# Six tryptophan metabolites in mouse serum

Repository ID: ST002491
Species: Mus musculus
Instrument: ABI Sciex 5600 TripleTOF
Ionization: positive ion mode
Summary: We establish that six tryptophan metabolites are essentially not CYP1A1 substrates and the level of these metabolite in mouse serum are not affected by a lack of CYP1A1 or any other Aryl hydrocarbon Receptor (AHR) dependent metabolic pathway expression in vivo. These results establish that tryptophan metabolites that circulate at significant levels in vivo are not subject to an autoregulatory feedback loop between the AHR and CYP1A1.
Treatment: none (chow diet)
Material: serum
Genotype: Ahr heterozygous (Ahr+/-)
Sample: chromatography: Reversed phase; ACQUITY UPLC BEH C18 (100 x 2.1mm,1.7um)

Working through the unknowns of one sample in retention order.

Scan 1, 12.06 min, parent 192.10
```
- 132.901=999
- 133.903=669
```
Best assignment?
Reads as inorganic or metal-containing ion. This scan alone may not settle the call.

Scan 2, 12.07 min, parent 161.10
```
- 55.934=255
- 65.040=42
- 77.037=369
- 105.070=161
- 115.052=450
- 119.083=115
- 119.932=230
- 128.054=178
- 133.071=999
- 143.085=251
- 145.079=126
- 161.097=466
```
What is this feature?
Reads as inorganic or metal-containing ion. This scan alone may not settle the call.

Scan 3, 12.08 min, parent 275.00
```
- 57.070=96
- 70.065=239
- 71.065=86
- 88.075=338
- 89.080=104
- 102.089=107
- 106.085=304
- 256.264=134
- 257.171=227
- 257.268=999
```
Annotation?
Low-mass fragments fit 70.065 C4H8N+, 57.070 C4H9+. No confident formula. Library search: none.

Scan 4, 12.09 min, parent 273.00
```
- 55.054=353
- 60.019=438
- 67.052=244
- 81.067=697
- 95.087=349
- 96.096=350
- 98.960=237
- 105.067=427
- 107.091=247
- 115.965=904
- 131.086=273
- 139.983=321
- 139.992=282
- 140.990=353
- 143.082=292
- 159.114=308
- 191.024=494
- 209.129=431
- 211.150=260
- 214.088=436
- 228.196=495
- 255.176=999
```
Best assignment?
Reads as inorganic or metal-containing ion. This scan alone may not settle the call.

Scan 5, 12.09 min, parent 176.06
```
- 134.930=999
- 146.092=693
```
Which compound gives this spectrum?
Reads as inorganic or metal-containing ion. This scan alone may not settle the call.

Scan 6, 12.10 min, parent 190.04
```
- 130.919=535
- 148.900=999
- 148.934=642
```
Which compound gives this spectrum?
Reads as inorganic or metal-containing ion. This scan alone may not settle the call.

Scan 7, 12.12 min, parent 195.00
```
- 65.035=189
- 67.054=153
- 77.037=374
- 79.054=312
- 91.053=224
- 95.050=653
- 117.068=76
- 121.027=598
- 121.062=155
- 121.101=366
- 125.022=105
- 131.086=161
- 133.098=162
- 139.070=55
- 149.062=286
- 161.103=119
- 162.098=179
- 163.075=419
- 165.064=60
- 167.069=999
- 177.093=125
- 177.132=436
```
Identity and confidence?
No confident formula. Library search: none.

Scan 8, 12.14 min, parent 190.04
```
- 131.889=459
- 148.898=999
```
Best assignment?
Reads as inorganic or metal-containing ion. This scan alone may not settle the call.

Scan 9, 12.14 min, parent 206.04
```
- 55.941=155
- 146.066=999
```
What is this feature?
Reads as inorganic or metal-containing ion. This scan alone may not settle the call.

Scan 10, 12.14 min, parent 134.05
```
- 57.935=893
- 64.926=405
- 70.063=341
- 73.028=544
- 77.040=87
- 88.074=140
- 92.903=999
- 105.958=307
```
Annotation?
Reads as inorganic or metal-containing ion. This scan alone may not settle the call.

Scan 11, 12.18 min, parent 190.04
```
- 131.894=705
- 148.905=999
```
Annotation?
Reads as inorganic or metal-containing ion. This scan alone may not settle the call.

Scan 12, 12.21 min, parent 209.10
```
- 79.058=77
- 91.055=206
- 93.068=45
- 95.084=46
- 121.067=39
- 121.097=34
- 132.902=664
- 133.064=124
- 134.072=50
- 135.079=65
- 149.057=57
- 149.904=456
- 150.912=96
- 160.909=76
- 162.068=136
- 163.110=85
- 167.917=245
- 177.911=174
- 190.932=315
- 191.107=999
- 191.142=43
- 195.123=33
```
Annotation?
Reads as inorganic or metal-containing ion. This scan alone may not settle the call.

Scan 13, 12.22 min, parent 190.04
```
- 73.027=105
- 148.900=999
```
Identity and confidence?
Reads as inorganic or metal-containing ion. This scan alone may not settle the call.

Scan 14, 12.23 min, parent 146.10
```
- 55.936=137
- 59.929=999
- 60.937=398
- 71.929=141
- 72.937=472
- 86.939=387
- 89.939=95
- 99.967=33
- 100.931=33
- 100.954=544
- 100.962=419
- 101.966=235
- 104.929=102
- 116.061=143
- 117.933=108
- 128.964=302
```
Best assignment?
Reads as inorganic or metal-containing ion.

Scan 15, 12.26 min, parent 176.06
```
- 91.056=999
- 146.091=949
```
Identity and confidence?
Reads as inorganic or metal-containing ion. This scan alone may not settle the call.

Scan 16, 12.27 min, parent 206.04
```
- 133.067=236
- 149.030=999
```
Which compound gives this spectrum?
Reads as inorganic or metal-containing ion. This scan alone may not settle the call.

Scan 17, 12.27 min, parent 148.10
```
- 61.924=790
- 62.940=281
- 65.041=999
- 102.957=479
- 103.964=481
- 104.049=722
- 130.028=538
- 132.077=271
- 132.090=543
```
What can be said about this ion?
Reads as inorganic or metal-containing ion. This scan alone may not settle the call.

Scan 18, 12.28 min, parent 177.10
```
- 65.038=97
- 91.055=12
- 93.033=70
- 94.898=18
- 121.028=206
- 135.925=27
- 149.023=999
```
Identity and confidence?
Reads as inorganic or metal-containing ion. This scan alone may not settle the call.

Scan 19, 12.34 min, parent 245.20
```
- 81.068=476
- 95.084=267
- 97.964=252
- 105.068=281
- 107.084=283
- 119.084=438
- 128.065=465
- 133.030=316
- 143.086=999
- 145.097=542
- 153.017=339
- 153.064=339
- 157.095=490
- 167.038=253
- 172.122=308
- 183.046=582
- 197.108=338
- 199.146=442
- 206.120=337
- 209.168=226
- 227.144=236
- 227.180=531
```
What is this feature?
Low-mass fragments fit 143.086 C11H11+. No confident formula. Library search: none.

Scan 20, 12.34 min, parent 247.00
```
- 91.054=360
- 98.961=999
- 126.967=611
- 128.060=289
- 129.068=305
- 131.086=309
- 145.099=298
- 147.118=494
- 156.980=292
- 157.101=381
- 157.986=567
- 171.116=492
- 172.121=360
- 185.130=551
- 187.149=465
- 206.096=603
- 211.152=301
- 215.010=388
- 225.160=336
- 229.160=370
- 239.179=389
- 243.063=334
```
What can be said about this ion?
Low-mass fragments fit 91.054 C7H7+. No confident formula. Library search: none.

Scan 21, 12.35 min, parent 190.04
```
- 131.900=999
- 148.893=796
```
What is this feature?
Reads as inorganic or metal-containing ion. This scan alone may not settle the call.

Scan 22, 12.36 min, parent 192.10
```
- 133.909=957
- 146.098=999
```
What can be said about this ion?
Reads as inorganic or metal-containing ion. This scan alone may not settle the call.
